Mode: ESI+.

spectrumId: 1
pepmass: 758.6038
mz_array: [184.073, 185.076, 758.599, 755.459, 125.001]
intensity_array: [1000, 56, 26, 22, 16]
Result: Ion C43H85NO7P+, likely [M+H]+ of C43H84NO7P; structure open. Retention time: 594 s.
Annotated peaks: 758.599 = precursor | 184.073 = C5H15NO4P+

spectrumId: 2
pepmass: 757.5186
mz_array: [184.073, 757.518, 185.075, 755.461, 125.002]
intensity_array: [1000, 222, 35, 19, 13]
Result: Best ion formula, uncertain: C41H75NO9P+. The selected precursor is its M+1 isotope peak. Retention time: 598 s.

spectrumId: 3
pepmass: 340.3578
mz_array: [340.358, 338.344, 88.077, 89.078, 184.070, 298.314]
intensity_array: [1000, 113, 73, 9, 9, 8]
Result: Composition C22H46NO+; not identified further. Retention time: 599 s.

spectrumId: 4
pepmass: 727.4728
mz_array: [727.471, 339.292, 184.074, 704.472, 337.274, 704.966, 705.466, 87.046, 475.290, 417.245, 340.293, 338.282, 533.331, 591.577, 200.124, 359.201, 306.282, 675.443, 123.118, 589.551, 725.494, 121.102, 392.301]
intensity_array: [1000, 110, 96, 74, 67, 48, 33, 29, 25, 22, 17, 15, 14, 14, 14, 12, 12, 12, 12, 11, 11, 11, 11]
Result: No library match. Formula: undetermined. Small ions: 123.118 C9H15+, 121.102 C9H13+. Retention time: 607 s.

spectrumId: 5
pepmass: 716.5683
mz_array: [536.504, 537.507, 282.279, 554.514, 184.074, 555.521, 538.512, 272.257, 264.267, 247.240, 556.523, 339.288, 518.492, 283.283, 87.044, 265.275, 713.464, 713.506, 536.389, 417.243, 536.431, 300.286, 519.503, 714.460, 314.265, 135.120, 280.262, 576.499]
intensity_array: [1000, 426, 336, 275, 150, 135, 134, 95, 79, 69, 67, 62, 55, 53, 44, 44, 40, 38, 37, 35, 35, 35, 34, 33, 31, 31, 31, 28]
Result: Probably HexCer 34:1;O3, C40H77NO9, as [M+H]+. This scan alone may not settle the call. Retention time: 611 s.
Annotated peaks: 554.514 = C34H68NO4+ | 536.504 = C34H66NO3+ | 282.279 = C18H36NO+ | 184.074 = C9H12O4+• | 87.044 = C4H7O2+

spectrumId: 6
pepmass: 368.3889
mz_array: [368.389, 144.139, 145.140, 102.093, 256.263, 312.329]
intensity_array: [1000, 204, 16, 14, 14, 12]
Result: Ion C24H50NO+, likely [M+H]+ of C24H49NO; structure open. Retention time: 621 s.
Ranked candidates for C24H49NO [M+H]+: N-hexadecyloctanamide, CCCCCCCCCCCCCCCCNC(=O)CCCCCCC (14%) | other (86%)
Annotated peaks: 368.389 = precursor | 256.263 = C16H34NO+ | 144.139 = C8H18NO+ | 102.093 = C5H12NO+

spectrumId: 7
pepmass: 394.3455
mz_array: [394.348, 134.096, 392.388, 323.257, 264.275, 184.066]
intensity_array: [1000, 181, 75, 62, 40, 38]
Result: Best ion formula, uncertain: C28H44N+. This scan alone may not settle the call. Retention time: 629 s.

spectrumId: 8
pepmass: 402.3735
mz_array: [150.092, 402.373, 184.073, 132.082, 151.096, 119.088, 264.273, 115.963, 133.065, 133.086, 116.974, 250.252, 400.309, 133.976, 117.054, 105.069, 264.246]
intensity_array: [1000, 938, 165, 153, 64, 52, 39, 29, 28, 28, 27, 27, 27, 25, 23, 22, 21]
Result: Best ion formula, uncertain: C27H48NO+. This scan alone may not settle the call. Retention time: 632 s.
Annotated peaks: 402.373 = precursor | 150.092 = C9H12NO+ | 132.082 = C9H10N+

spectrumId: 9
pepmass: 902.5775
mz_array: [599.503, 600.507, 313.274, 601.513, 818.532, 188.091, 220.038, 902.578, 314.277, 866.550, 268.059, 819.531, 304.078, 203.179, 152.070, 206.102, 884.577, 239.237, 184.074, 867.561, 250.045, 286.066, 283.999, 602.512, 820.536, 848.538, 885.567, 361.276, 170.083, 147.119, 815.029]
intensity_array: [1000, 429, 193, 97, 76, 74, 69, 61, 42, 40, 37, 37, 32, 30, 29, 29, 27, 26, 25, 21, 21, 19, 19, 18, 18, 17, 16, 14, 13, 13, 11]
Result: Composition C47H85NO13P+; not identified further. Retention time: 634 s.

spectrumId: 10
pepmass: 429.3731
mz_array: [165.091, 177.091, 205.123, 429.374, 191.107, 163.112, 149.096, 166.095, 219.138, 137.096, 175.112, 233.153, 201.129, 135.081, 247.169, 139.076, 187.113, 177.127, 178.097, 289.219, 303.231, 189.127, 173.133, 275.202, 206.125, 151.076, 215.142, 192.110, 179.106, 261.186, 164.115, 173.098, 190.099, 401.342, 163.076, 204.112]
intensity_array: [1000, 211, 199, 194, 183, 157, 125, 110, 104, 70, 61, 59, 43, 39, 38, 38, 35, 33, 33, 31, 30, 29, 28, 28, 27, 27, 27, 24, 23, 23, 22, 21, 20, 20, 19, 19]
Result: Ion C29H49O2+, likely [M+H]+ of C29H48O2; structure open. Retention time: 641 s.
Ranked candidates for C29H48O2 [M+H]+: C=C(C)CCCC(C)CCCC(C)CCCC1(C)CCc2c(C)c(O)c(C)c(C)c2O1 (30%) | C=C(C)C(CCC(C)CCCC(C)C)CCC1(C)CCc2c(C)c(O)c(C)c(C)c2O1 (3%) | other (67%)
Annotated peaks: 429.374 = precursor | 233.153 = C15H21O2+ | 219.138 = C14H19O2+ | 205.123 = C13H17O2+ | 201.129 = C14H17O+ | 191.107 = C12H15O2+ | 177.091 = C11H13O2+ | 175.112 = C12H15O+ | 165.091 = C10H13O2+ | 163.112 = C11H15O+ | 149.096 = C10H13O+ | 137.096 = C9H13O+

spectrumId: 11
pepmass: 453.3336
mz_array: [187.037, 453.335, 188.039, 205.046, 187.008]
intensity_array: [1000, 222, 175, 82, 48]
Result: Best ion formula, uncertain: C28H46NaO3+. Retention time: 642 s.
Ranked candidates for C28H46O3 [M+Na]+: Cc1c(O)cc2c(c1C=O)OC(C)(CCCC(C)CCCC(C)CCCC(C)C)CC2 (11%) | Cc1cc(O)c(C=O)c2c1OC(C)(CCCC(C)CCCC(C)CCCC(C)C)CC2 (10%) | CC(=O)c1c(O)ccc2c1OC(C)(CCCC(C)CCCC(C)CCCC(C)C)CC2 (6%) | CC(=O)c1cc2c(cc1O)OC(C)(CCCC(C)CCCC(C)CCCC(C)C)CC2 (4%) | other (69%)
Annotated peaks: 453.335 = precursor | 187.037 = C9H8NaO3+

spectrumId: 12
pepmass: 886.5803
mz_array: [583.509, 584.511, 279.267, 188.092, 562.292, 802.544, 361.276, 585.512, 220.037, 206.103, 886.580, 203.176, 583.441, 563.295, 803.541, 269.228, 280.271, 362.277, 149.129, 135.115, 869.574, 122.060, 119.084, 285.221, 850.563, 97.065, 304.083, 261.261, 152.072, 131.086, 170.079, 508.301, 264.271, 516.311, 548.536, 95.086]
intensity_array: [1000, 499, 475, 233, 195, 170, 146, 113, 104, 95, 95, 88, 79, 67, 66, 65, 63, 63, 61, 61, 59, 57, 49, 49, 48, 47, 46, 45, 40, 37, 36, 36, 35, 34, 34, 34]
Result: [M+H]+ of C47H84NO12P; a weak lead is CCCCCC=CCC=CCC=CCC=CCCCC(=O)OC(COC=CCCCCCCCCCCCCCC)COP(=O)(O)OCCNCC1(O)OCC(O)C(O)C1O or something close to it. Retention time: 645 s.
Ranked candidates for C47H84NO12P [M+H]+: CCCCCC=CCC=CCC=CCC=CCCCC(=O)OC(COC=CCCCCCCCCCCCCCC)COP(=O)(O)OCCNCC1(O)OCC(O)C(O)C1O (67%) | other (33%)
Annotated peaks: 886.580 = precursor | 850.563 = C47H81NO10P+ (2 H2O lost) | 583.509 = C39H67O3+ | 562.292 = C27H47O10P+• | 361.276 = C26H35N+• | 285.221 = C20H29O+ | 220.037 = C7H11NO5P+ | 206.103 = C8H16NO5+ | 188.092 = C8H14NO4+ | 122.060 = C7H8NO+ | 97.065 = C6H9O+

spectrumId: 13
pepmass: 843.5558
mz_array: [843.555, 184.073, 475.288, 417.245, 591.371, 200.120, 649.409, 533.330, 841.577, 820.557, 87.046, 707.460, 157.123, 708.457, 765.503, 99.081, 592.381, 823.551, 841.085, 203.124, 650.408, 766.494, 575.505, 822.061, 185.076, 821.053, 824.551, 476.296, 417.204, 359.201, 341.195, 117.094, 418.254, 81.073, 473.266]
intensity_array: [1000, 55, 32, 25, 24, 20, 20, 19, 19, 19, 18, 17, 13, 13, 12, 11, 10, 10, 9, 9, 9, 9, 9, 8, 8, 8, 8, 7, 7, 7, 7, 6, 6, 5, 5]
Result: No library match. Formula: undetermined. Mass differences fit HF to 823.551. Small ions: 157.123 C9H17O2+, 99.081 C6H11O+. Retention time: 646 s.

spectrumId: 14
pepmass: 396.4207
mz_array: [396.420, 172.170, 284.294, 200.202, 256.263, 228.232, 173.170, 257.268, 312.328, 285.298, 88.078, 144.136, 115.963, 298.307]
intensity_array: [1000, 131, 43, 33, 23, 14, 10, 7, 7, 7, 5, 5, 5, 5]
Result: [M+H]+ of C26H53NO; a weak lead is 16-methyl-N-octylheptadecanamide, CCCCCCCCNC(=O)CCCCCCCCCCCCCCC(C)C or something close to it. This scan alone may not settle the call. Retention time: 651 s.
Ranked candidates for C26H53NO [M+H]+: N-octadecyloctanamide, CCCCCCCCCCCCCCCCCCNC(=O)CCCCCCC (30%) | 16-methyl-N-octylheptadecanamide, CCCCCCCCNC(=O)CCCCCCCCCCCCCCC(C)C (16%) | N,N-dibutyloctadecanamide, CCCCCCCCCCCCCCCCCC(=O)N(CCCC)CCCC (3%) | other (51%)
Annotated peaks: 396.420 = precursor | 228.232 = C14H30NO+ | 200.202 = C12H26NO+ | 172.170 = C10H22NO+

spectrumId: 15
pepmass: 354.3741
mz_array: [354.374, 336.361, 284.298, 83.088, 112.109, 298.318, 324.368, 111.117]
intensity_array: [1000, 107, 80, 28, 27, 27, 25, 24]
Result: Best ion formula, uncertain: C23H48NO+. This scan alone may not settle the call. Retention time: 658 s.

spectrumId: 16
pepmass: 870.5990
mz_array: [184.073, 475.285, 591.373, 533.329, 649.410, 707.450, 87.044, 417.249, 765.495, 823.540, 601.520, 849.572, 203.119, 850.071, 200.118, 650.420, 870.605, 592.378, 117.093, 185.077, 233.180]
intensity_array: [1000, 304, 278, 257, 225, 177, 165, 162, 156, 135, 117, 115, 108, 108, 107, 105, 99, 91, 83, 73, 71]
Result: Best ion formula, uncertain: C51H85NO8P+. This scan alone may not settle the call. Retention time: 658 s.
Annotated peaks: 870.605 = precursor | 650.420 = C36H61NO7P+ | 601.520 = C39H69O4+ | 533.329 = C34H45O5+ | 475.285 = C31H39O4+ | 184.073 = C5H15NO4P+ | 87.044 = C4H7O2+

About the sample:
Source given for the study: food metagenome
Mass spectrometer: maXis
Sample metadata: extract: ethanol-water (19:1); method: C18 reverse phase UHPLC, ESI positive, Bruker maXis impact HD; material: Pork_NFS_raw; setting: solid material, frozen
Title: GFOP - Food - Beverage - Data set 1
